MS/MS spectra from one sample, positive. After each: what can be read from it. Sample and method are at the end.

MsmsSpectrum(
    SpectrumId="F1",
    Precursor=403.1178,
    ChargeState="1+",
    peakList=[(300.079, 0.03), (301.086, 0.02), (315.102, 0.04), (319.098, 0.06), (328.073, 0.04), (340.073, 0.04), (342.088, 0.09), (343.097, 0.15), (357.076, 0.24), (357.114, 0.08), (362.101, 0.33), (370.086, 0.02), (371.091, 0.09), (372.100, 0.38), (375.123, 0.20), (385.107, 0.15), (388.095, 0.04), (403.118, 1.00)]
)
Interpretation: Likely formula C24H18O6 ([M+H]+, ion C24H19O6+). tR 230 s.
Chance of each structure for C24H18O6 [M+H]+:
COc1c(C)cc2c(c1-c1c(OC)c(C)cc3c1C(=O)C=CC3=O)C(=O)C=CC2=O, p=0.07
COc1cc(C)cc2c1C(=O)C=C(c1c(C)cc3c(c1OC)C(=O)C=CC3=O)C2=O, p=0.03
none of these, p=0.90
Assigned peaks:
m/z 301.086 C20H13O3+ (loss of C4H6O3)
m/z 315.102 C21H15O3+ (loss of C3H4O3)
m/z 319.098 C20H15O4+ (loss of C4H4O2)
m/z 328.073 C21H12O4+•
m/z 342.088 C22H14O4+•
m/z 343.097 C22H15O4+ (loss of C2H4O2)
m/z 357.076 C22H13O5+ (loss of C2H6O)
m/z 357.114 C23H17O4+ (loss of CH2O2)
m/z 371.091 C23H15O5+ (loss of CH4O)
m/z 372.100 C23H16O5+•
m/z 375.123 C23H19O5+ (loss of CO)
m/z 385.107 C24H17O5+ (loss of H2O)
m/z 403.118 C24H19O6+ (precursor)

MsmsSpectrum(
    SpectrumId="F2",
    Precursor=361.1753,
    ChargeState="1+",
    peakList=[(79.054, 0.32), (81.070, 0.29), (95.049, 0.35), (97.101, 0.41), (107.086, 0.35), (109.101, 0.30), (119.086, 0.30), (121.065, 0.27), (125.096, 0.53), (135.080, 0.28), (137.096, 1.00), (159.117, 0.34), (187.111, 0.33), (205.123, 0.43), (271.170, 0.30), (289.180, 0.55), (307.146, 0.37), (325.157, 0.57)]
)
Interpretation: Small ions: 159.117 C12H15+, 137.096 C9H13O+, 125.096 C8H13O+, 121.065 C8H9O+, 119.086 C9H11+, 109.101 C8H13+, 107.086 C8H11+, 97.101 C7H13+, 95.049 C6H7O+, 81.070 C6H9+, 79.054 C6H7+. Formula: undetermined. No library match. tR 231 s.

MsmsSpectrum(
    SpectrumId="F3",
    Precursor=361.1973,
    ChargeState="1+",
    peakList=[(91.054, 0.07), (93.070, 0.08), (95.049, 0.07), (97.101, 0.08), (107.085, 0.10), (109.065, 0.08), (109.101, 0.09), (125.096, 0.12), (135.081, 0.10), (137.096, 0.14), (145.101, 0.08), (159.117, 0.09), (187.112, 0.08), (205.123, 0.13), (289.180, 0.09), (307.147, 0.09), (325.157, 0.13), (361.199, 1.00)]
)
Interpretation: Best ion formula, uncertain: C19H30NaO5+. This ion alone may not settle the call. tR 235 s.
Assigned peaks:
m/z 91.054 C7H7+
m/z 93.070 C7H9+
m/z 95.049 C6H7O+
m/z 97.101 C7H13+
m/z 107.085 C8H11+
m/z 109.065 C7H9O+
m/z 109.101 C8H13+
m/z 125.096 C8H13O+
m/z 135.081 C9H11O+
m/z 137.096 C9H13O+
m/z 145.101 C11H13+
m/z 159.117 C12H15+
m/z 187.112 C13H15O+ (loss of C6H15NaO4)
m/z 205.123 C13H17O2+ (loss of C6H13NaO3)
m/z 289.180 C18H25O3+ (loss of CH5NaO2)
m/z 361.199 C19H30NaO5+ (precursor)

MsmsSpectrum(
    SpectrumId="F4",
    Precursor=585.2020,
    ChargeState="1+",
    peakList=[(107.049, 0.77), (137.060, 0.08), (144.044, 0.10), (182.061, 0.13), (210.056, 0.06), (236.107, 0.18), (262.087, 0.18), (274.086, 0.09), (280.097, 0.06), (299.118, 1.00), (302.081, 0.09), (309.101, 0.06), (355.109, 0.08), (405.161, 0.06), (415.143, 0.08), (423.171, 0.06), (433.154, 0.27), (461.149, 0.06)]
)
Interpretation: Small ions: 107.049 C7H7O+. Ranked ion formulas (unconfirmed): C36H29N2O6+ 0.33. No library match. tR 235 s.

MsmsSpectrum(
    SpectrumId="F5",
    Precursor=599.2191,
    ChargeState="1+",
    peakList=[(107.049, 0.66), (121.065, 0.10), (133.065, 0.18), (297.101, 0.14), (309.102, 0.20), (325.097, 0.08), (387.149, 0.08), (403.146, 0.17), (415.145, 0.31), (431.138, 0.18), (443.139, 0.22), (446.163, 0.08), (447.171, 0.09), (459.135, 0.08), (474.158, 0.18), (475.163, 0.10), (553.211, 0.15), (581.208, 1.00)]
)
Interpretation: Precursor loses H2O to 581.208. Ranked ion formulas (unconfirmed): C37H31N2O6+ 0.76. Top candidate: [M+H]+ of C37H30N2O6. Under C37H31N2O6+: fragment formulas: 581.208 C37H29N2O5+, 553.211 C36H29N2O4+, 459.135 C29H19N2O4+, 447.171 C29H23N2O3+, 443.139 C29H19N2O3+, 431.138 C28H19N2O3+, 415.145 C28H19N2O2+, 403.146 C27H19N2O2+, 387.149 C27H19N2O+, 325.097 C21H13N2O2+, 309.102 C21H13N2O+, 297.101 C20H13N2O+, 133.065 C9H9O+, 121.065 C8H9O+, 107.049 C7H7O+. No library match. tR 239 s.

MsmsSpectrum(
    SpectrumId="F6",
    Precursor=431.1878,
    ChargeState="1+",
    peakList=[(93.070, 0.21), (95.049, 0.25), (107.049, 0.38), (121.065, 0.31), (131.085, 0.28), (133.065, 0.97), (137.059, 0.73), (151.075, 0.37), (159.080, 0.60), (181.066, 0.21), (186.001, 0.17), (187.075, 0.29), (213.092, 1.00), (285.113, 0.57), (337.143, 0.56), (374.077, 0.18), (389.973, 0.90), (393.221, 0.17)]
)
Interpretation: Small ions: 131.085 C10H11+, 121.065 C8H9O+, 107.049 C7H7O+, 93.070 C7H9+. Formula: undetermined. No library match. tR 248 s.

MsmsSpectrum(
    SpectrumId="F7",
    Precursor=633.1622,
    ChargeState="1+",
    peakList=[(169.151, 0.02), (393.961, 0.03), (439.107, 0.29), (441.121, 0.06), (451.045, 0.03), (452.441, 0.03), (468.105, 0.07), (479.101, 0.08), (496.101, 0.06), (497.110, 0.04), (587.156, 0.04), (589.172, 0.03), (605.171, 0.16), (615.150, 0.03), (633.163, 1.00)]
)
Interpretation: Precursor loses CO2 to 589.172, CH2O2 to 587.156. Formula: undetermined. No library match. tR 251 s.

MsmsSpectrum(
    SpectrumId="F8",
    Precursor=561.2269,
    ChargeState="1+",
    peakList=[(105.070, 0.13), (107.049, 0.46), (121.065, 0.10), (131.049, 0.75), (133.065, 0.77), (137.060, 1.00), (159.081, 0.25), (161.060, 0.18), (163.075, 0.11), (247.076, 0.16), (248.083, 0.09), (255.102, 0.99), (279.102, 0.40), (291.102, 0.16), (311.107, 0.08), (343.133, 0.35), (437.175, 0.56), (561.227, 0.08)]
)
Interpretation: Small ions: 107.049 C7H7O+, 105.070 C8H9+. Ranked ion formulas (unconfirmed): C36H33O6+ 0.43. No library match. tR 259 s.

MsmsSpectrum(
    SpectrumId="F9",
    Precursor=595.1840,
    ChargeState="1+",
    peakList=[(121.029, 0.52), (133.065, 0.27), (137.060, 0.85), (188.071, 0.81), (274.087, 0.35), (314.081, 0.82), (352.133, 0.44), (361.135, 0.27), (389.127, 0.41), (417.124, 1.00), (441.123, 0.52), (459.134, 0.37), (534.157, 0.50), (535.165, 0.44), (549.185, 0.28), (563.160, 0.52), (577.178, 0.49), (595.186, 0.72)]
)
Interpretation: Likely formula C37H26N2O6 ([M+H]+, ion C37H27N2O6+). tR 260 s.
Assigned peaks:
m/z 121.029 C7H5O2+
m/z 133.065 C9H9O+
m/z 137.060 C8H9O2+
m/z 188.071 C11H10NO2+
m/z 274.087 C18H12NO2+
m/z 314.081 C20H12NO3+
m/z 352.133 C24H18NO2+
m/z 361.135 C25H17N2O+
m/z 389.127 C23H19NO5+•
m/z 417.124 C27H17N2O3+ (loss of C10H10O3)
m/z 441.123 C29H17N2O3+ (loss of C8H10O3)
m/z 459.134 C29H19N2O4+ (loss of C8H8O2)
m/z 534.157 C35H22N2O4+•
m/z 535.165 C35H23N2O4+ (loss of C2H4O2)
m/z 563.160 C36H23N2O5+ (loss of CH4O)
m/z 577.178 C37H25N2O5+ (loss of H2O)
m/z 595.186 C37H27N2O6+ (precursor)

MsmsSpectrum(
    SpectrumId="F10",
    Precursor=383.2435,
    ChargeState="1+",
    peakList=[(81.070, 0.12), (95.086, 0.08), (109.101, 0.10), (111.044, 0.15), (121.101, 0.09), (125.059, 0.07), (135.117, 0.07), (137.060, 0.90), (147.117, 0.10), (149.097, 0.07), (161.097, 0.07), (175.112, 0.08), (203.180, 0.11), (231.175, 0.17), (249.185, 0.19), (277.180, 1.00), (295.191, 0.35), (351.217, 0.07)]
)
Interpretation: Likely formula C21H34O6 ([M+H]+, ion C21H35O6+). tR 261 s.
Assigned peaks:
m/z 81.070 C6H9+
m/z 95.086 C7H11+
m/z 109.101 C8H13+
m/z 111.044 C6H7O2+
m/z 121.101 C9H13+
m/z 125.059 C7H9O2+
m/z 135.117 C10H15+
m/z 137.060 C8H9O2+
m/z 147.117 C11H15+
m/z 149.097 C10H13O+
m/z 161.097 C11H13O+
m/z 175.112 C12H15O+
m/z 203.180 C15H23+ (loss of C6H12O6)
m/z 231.175 C16H23O+ (loss of C5H12O5)
m/z 249.185 C16H25O2+ (loss of C5H10O4)
m/z 277.180 C17H25O3+ (loss of C4H10O3)
m/z 295.191 C17H27O4+ (loss of C4H8O2)
m/z 351.217 C20H31O5+ (loss of CH4O)

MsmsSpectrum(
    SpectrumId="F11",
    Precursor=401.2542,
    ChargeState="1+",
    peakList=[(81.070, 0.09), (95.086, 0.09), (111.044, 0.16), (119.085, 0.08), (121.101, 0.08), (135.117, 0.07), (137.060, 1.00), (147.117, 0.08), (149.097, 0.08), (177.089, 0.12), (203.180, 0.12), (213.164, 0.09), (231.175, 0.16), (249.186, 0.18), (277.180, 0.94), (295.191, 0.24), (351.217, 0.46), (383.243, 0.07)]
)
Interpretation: Best ion formula, uncertain: C21H37O7+. This ion alone may not settle the call. tR 261 s.
Assigned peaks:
m/z 81.070 C6H9+
m/z 95.086 C7H11+
m/z 111.044 C6H7O2+
m/z 119.085 C9H11+
m/z 121.101 C9H13+
m/z 135.117 C10H15+
m/z 137.060 C8H9O2+
m/z 147.117 C11H15+
m/z 149.097 C10H13O+
m/z 203.180 C15H23+ (loss of C6H14O7)
m/z 213.164 C16H21+ (loss of C5H16O7)
m/z 249.186 C16H25O2+ (loss of C5H12O5)
m/z 295.191 C17H27O4+ (loss of C4H10O3)
m/z 351.217 C20H31O5+ (loss of CH6O2)
m/z 383.243 C21H35O6+ (loss of H2O)

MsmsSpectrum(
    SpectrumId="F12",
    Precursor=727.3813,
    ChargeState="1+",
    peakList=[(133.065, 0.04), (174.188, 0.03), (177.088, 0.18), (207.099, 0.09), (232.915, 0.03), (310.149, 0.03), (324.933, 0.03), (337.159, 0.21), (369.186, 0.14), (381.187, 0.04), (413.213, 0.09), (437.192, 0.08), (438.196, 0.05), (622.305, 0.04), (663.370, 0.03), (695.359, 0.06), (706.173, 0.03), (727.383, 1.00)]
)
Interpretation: Ranked ion formulas (unconfirmed): C34H60N2NaO11S+ 0.12. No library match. tR 266 s.

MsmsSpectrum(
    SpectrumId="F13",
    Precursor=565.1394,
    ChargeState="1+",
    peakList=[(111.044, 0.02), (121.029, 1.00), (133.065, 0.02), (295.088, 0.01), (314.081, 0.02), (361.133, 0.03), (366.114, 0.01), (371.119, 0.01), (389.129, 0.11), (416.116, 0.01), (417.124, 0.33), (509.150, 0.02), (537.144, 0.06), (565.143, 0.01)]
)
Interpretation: Ranked ion formulas (unconfirmed): C35H21N2O6+ 0.17. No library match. tR 269 s.

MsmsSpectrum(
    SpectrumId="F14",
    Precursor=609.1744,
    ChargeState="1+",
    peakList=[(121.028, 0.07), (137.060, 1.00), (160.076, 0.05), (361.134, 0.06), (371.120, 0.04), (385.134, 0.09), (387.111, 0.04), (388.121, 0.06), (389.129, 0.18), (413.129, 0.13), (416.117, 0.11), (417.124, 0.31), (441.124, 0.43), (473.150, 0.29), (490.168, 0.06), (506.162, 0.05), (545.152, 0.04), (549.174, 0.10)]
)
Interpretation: Ranked ion formulas (unconfirmed): C27H33N2O12S+ 0.08. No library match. tR 271 s.

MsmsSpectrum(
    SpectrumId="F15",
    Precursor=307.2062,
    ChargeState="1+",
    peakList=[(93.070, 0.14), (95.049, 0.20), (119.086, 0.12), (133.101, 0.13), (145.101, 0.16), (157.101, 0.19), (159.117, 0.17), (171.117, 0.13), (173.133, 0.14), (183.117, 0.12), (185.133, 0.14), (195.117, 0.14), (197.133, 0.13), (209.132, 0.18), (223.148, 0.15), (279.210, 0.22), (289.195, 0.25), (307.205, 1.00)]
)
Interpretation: Best ion formula, uncertain: C22H27O+. tR 271 s.
Assigned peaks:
m/z 93.070 C7H9+
m/z 95.049 C6H7O+
m/z 119.086 C9H11+ (loss of C13H16O)
m/z 133.101 C10H13+ (loss of C12H14O)
m/z 145.101 C11H13+ (loss of C11H14O)
m/z 157.101 C12H13+ (loss of C10H14O)
m/z 159.117 C12H15+ (loss of C10H12O)
m/z 171.117 C13H15+ (loss of C9H12O)
m/z 173.133 C13H17+ (loss of C9H10O)
m/z 183.117 C14H15+ (loss of C8H12O)
m/z 185.133 C14H17+ (loss of C8H10O)
m/z 195.117 C15H15+ (loss of C7H12O)
m/z 197.133 C15H17+ (loss of C7H10O)
m/z 209.132 C16H17+ (loss of C6H10O)
m/z 223.148 C17H19+ (loss of C5H8O)
m/z 289.195 C22H25+ (loss of H2O)
m/z 307.205 C22H27O+ (precursor)

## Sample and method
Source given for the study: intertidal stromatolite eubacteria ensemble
MS platform: Q Exactive
Preparation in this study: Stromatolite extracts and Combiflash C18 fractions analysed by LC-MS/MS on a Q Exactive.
Setting: intertidal pool
Project: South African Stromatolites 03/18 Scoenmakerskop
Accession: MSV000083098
